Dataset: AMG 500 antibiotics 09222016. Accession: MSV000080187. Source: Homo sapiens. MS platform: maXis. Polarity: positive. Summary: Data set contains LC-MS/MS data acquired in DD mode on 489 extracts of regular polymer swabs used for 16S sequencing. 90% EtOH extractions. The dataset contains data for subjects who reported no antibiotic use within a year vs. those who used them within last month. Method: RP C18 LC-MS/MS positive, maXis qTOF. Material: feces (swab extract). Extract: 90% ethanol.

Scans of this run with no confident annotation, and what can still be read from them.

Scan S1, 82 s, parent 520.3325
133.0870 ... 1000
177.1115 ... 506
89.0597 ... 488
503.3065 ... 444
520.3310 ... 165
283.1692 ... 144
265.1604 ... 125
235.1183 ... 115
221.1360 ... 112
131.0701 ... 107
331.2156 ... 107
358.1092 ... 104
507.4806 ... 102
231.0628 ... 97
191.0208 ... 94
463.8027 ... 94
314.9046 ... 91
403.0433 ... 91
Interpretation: The ion is C22H50NO12+. Likely class: Organooxygen compounds. Estimated probability 0.94.
Peaks:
  89.0597 C4H9O2+
  131.0701 C6H11O3+
  177.1115 C8H17O4+
  235.1183 C10H19O6+
  283.1692 C19H23O2+
  503.3065 C22H47O12+
  520.3310 C22H50NO12+ precursor

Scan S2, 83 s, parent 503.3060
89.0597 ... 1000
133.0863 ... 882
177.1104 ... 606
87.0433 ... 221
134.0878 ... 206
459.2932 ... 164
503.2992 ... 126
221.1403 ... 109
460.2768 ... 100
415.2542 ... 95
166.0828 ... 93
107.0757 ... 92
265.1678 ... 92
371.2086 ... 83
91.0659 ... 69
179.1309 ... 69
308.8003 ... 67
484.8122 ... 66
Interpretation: Likely undecaethylene glycol, OCCOCCOCCOCCOCCOCCOCCOCCOCCOCCOCCO (C22H46O12, [M+H]+). Likely class: Organooxygen compounds. This scan alone may not settle the call. Estimated probability 0.78.
Peaks:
  87.0433 C4H7O2+
  89.0597 C4H9O2+
  133.0863 C6H13O3+
  371.2086 C19H31O7+
  415.2542 C18H39O10+
Structure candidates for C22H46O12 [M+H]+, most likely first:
  0.78 undecaethylene glycol, OCCOCCOCCOCCOCCOCCOCCOCCOCCOCCOCCO
  0.22 none of these

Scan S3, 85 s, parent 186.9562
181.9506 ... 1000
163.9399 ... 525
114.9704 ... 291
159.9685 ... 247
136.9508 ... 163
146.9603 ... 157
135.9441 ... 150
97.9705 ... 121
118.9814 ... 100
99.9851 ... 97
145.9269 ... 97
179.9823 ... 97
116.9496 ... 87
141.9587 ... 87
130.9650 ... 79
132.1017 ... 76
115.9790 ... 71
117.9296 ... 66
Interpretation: Likely inorganic or metal-containing ion. Estimated probability 0.80.

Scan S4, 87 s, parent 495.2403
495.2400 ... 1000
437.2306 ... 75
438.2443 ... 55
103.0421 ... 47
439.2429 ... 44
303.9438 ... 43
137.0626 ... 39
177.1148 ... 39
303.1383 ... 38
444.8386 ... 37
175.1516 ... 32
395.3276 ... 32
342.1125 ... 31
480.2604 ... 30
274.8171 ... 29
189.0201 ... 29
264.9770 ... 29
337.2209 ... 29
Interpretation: Ion formula probably C20H40NaO12+. This ion alone may not settle the call.

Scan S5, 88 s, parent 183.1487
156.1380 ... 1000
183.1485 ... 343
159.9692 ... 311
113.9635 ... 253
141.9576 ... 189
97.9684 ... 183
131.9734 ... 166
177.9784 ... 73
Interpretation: C10H19N2O+; most likely C10H18N2O as [M+H]+. No structure assigned.

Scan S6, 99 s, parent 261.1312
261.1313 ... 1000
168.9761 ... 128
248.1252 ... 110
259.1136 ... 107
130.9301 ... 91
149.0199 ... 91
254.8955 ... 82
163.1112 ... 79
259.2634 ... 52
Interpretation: Ion formula probably C10H22NaO6+. This ion alone may not settle the call.

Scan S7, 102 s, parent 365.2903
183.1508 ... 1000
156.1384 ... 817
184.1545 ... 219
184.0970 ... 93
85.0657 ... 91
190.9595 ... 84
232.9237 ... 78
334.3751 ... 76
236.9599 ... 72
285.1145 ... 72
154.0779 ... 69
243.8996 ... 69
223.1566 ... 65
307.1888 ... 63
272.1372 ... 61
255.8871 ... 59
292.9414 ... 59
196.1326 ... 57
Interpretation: Ion formula probably C20H37N4O2+. This ion alone may not settle the call.

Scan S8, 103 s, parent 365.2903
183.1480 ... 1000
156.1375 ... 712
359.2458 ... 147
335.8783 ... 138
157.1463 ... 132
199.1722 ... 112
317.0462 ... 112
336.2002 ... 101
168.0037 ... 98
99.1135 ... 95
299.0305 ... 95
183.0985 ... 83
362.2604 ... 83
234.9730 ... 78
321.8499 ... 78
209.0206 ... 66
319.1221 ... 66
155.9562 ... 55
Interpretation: The ion is C20H37N4O2+. This scan alone may not settle the call. Estimated probability 0.94.
Peaks:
  156.1375 C9H18NO+
  183.1480 C10H19N2O+

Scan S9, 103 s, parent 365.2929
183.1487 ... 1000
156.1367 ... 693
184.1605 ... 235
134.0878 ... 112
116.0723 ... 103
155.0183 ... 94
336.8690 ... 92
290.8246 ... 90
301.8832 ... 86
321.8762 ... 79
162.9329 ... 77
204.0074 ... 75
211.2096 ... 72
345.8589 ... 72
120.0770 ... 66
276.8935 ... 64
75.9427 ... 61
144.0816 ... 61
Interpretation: Ion formula probably C20H37N4O2+. This scan alone may not settle the call. Estimated probability 0.73.
Peaks:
  120.0770 C3H10N3O2+
  144.0816 C10H10N+
  183.1487 C10H19N2O+

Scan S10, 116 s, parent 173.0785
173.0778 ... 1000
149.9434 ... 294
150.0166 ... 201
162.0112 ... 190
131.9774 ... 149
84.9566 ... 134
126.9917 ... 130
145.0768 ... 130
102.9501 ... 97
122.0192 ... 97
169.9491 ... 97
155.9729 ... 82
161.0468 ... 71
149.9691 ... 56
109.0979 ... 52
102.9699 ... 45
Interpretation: Likely inorganic or metal-containing ion. This scan alone may not settle the call. Estimated probability 0.66.

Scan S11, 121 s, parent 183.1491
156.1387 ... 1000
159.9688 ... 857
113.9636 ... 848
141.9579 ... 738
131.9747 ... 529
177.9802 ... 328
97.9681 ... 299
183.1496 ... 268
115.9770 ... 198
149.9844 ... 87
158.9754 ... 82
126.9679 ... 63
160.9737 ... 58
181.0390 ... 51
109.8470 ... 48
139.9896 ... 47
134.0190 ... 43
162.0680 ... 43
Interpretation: C10H19N2O+; most likely C10H18N2O as [M+H]+. No structure assigned. Much of the strong signal is not assigned to this ion.

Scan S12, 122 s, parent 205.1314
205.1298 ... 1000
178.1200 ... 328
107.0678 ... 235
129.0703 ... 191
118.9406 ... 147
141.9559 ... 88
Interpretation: Ion formula probably C10H18N2NaO+. This scan alone may not settle the call.

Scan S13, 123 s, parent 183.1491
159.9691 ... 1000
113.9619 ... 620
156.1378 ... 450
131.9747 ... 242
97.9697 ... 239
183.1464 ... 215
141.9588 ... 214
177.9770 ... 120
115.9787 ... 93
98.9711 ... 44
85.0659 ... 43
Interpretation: C10H19N2O+; most likely C10H18N2O as [M+H]+. No structure assigned. Much of the strong signal is not assigned to this ion.

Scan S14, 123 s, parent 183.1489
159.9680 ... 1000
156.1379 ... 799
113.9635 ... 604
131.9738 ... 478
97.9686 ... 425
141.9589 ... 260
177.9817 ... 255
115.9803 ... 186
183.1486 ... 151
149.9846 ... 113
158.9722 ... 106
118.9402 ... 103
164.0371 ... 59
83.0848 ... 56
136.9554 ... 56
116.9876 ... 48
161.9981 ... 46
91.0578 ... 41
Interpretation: C10H19N2O+; most likely C10H18N2O as [M+H]+. No structure assigned. Much of the strong signal is not assigned to this ion.

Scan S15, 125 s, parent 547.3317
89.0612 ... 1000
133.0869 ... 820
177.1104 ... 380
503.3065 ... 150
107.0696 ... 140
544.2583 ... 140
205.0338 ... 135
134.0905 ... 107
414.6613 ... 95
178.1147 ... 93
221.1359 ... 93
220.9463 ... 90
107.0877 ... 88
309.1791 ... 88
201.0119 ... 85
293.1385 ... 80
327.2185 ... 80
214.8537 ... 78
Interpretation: The ion is C24H51O13+.
